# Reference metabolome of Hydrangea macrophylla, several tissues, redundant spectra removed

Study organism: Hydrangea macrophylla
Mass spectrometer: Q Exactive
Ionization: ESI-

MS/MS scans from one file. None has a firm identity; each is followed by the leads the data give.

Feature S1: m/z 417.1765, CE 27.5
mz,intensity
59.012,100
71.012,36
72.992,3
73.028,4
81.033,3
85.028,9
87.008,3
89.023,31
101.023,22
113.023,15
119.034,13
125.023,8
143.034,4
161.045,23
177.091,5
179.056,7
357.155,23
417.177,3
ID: Ion formula probably C19H29O10-. The call may need more than this one scan.

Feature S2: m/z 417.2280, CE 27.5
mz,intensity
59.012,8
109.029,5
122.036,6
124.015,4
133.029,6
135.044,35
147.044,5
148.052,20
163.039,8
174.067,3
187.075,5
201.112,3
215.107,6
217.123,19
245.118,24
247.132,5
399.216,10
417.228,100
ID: Likely formula C24H34O6 ([M-H]-, ion C24H33O6-).

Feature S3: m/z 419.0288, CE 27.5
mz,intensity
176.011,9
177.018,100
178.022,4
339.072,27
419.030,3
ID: Likely formula C15H16O12S ([M-H]-, ion C15H15O12S-).

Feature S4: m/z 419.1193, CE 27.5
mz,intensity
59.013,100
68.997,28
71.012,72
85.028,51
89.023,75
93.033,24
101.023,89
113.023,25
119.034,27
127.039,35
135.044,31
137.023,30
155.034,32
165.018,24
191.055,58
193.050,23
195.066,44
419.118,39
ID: Likely formula C17H24O12 ([M-H]-, ion C17H23O12-).

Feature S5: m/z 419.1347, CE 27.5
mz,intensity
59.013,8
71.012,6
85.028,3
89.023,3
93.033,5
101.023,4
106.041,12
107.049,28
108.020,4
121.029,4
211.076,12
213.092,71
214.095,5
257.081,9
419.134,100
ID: Formula candidates: C20H21F2N4O2S-, score 0.88. The first would be C20H22F2N4O2S as [M-H]-. Under C20H21F2N4O2S-: peaks explained: 108.020 C4H2N3O-, 106.041 C5H4N3-.

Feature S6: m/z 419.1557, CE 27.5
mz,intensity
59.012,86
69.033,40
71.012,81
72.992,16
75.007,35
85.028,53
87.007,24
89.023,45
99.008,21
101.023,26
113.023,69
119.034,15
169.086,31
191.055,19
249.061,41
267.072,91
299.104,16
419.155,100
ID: Ion formula probably C18H27O11-.

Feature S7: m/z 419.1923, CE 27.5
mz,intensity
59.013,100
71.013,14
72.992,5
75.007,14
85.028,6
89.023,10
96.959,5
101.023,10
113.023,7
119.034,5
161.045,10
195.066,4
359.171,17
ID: Ion formula probably C19H31O10-. The call may need more than this one scan.

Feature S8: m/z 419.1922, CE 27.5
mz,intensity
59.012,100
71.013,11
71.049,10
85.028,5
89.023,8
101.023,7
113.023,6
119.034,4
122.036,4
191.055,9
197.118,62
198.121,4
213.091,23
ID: Ion formula probably C19H31O10-. The call may need more than this one scan.

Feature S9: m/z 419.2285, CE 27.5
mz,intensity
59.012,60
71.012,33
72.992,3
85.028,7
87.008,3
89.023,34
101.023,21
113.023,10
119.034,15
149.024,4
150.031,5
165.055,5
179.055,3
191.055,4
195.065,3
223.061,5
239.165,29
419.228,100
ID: Neutral losses: C6H12O6 to 239.165. Small ions: 150.031 C6H4N3O2-.

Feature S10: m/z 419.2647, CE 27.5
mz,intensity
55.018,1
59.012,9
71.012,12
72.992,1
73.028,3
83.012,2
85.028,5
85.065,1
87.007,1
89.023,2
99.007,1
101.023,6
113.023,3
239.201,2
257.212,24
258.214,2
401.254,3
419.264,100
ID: Neutral losses: H2O to 401.254, C6H10O5 to 257.212.

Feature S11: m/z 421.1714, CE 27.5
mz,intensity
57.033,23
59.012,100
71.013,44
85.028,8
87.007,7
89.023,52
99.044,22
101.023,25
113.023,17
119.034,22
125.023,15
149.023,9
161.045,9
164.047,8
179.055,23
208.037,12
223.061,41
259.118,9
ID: Ion formula probably C18H29O11-. The call may need more than this one scan.

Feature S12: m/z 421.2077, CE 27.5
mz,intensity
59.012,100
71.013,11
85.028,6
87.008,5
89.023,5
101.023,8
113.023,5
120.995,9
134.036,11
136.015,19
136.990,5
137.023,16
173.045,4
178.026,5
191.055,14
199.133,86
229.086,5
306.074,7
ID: Ion formula probably C19H33O10-.

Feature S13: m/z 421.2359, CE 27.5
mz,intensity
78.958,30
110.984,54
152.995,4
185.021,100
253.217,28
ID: Ion formula probably C20H38O7P-. The call may need more than this one scan.

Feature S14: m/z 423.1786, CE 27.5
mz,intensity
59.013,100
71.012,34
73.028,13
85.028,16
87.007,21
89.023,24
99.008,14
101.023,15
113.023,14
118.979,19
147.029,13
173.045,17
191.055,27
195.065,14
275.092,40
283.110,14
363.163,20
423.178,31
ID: Ion formula probably C21H23N6O4-.
Assigned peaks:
m/z 423.178 C21H23N6O4- (precursor)
m/z 283.110 C16H15N2O3- (loss of C5H8N4O)
m/z 275.092 C13H13N3O4-•
m/z 195.065 C6H7N6O2-
m/z 173.045 C5H7N3O4-•

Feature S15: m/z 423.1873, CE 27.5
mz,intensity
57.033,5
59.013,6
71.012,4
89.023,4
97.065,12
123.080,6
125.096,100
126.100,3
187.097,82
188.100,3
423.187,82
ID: Formula candidates: C19H27N4O7-, score 0.12.
